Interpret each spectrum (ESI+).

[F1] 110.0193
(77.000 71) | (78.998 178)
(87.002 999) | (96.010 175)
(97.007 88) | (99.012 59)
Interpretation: Likely magnesium adduct ion: MgC2H7O2Na+. A better scan would help confirm this. RT = 5.0 min

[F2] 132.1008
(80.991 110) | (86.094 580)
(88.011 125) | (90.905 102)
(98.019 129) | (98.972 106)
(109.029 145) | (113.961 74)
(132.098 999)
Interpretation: Precursor loses CH2O2 to 86.094. Formula: undetermined. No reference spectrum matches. RT = 5.5 min

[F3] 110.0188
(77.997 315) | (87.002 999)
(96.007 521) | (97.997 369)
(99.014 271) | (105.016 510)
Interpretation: Likely magnesium adduct ion: MgC2H7O2Na+. A better scan would help confirm this. RT = 4.9 min

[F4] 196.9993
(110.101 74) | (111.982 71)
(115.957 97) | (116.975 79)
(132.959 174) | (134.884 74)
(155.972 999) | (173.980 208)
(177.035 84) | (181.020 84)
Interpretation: Reads as inorganic or metal-containing ion. RT = 4.7 min

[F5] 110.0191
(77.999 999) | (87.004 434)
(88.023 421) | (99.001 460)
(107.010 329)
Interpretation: Likely magnesium adduct ion: MgC2H7O2Na+. A better scan would help confirm this. RT = 5.6 min

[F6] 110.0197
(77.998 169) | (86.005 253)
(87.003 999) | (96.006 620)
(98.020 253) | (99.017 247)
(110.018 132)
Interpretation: Likely magnesium adduct ion: MgC2H7O2Na+. A better scan would help confirm this. RT = 5.1 min

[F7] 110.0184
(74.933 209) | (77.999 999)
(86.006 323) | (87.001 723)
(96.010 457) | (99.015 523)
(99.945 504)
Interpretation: Likely magnesium adduct ion: MgC2H7O2Na+. RT = 5.2 min

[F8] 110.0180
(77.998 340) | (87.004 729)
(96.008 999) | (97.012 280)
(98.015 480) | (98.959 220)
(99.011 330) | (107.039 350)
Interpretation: Likely magnesium adduct ion: MgC2H7O2Na+. RT = 5.1 min

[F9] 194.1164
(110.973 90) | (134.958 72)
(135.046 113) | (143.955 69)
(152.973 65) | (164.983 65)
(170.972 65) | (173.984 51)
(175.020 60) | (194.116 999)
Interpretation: Ion formula probably C11H16NO2+. A better scan would help confirm this. RT = 4.7 min

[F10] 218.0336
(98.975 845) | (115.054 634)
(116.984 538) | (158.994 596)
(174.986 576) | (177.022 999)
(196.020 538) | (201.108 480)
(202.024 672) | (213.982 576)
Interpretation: Formula: undetermined. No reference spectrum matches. RT = 5.0 min

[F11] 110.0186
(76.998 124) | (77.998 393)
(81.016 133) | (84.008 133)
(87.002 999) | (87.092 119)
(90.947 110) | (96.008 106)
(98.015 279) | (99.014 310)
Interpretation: Likely magnesium adduct ion: MgC2H7O2Na+. RT = 5.0 min

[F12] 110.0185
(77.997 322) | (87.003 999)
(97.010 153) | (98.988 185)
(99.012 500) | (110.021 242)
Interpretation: Likely magnesium adduct ion: MgC2H7O2Na+. A better scan would help confirm this. RT = 5.5 min

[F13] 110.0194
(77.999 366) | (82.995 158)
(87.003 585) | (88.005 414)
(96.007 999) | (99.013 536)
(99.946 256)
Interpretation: Likely magnesium adduct ion: MgC2H7O2Na+. A better scan would help confirm this. RT = 5.2 min

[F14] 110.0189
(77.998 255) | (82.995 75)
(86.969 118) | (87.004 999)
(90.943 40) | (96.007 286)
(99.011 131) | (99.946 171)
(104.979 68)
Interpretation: Likely magnesium adduct ion: MgC2H7O2Na+. RT = 5.3 min

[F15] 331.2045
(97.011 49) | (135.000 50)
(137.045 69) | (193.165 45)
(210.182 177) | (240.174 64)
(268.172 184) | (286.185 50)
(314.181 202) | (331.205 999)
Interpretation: Formula: undetermined. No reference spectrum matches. RT = 5.3 min

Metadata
Organism: Mus musculus
Acquired on: Bruker impact HD (Q-TOF)
Study design: Untargeted metabolomics of maternal and fetal samples from mice at embryonic day 15.5 in a maternal immune stimulation (MIA) pregnancy model.
Time: embryonic day 15.5
Title: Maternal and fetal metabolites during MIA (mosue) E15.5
